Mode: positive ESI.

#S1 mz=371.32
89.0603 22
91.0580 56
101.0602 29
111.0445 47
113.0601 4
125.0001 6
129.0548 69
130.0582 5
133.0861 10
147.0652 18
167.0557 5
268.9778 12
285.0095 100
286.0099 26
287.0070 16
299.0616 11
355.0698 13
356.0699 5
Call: Likely siloxane background ion. RT 19.7 min.

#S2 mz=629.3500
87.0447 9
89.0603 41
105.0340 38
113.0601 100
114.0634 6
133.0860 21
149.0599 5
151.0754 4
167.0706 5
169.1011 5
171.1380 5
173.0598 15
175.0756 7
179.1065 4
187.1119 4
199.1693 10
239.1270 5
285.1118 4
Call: Fragments with one fitting formula: 113.0601 C6H9O2+, 89.0603 C4H9O2+, 87.0447 C4H7O2+. Commonly read as 89.0603 (polyethylene glycol unit), though other structures fit. RT 19.7 min.

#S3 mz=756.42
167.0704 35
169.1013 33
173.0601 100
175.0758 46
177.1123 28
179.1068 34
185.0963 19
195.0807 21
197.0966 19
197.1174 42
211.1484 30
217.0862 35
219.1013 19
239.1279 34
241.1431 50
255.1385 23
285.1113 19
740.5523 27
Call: No confident match or formula. RT 19.7 min.

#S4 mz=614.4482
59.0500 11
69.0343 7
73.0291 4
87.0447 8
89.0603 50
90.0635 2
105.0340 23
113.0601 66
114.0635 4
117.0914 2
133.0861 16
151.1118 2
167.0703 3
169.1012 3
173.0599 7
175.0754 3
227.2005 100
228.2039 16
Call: Fragments with one fitting formula: 113.0601 C6H9O2+, 89.0603 C4H9O2+, 87.0447 C4H7O2+, 69.0343 C4H5O+, 59.0500 C3H7O+. Commonly read as 89.0603 (polyethylene glycol unit), though other structures fit. RT 19.7 min.

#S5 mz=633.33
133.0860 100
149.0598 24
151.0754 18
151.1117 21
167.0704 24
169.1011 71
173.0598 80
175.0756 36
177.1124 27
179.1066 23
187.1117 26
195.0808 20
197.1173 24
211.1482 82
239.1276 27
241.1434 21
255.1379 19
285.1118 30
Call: Not annotated. RT 19.7 min.

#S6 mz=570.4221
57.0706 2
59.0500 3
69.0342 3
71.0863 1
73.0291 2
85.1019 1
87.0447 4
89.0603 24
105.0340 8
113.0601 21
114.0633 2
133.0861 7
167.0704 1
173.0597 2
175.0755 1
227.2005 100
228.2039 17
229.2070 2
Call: Fragments with one fitting formula: 113.0601 C6H9O2+, 89.0603 C4H9O2+. Commonly read as 89.0603 (polyethylene glycol unit), though other structures fit. RT 19.7 min.

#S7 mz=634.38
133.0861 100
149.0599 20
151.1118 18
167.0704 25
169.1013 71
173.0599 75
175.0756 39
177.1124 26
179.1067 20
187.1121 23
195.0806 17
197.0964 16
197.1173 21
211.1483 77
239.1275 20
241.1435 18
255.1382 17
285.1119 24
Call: Unknown. RT 19.7 min.

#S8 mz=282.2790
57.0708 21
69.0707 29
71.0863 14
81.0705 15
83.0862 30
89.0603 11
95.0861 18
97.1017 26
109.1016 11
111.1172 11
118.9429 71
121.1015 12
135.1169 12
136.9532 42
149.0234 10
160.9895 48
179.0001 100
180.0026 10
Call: Fragments with one fitting formula: 111.1172 C8H15+, 109.1016 C8H13+, 97.1017 C7H13+, 95.0861 C7H11+, 83.0862 C6H11+, 81.0705 C6H9+, 71.0863 C5H11+, 69.0707 C5H9+, 57.0708 C4H9+. RT 19.7 min.

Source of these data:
Source: Theonella swinhoei
MS platform: Q Exactive
Preparation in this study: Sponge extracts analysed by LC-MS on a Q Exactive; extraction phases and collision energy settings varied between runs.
Study: Theonella swinhoei (white chemotype)
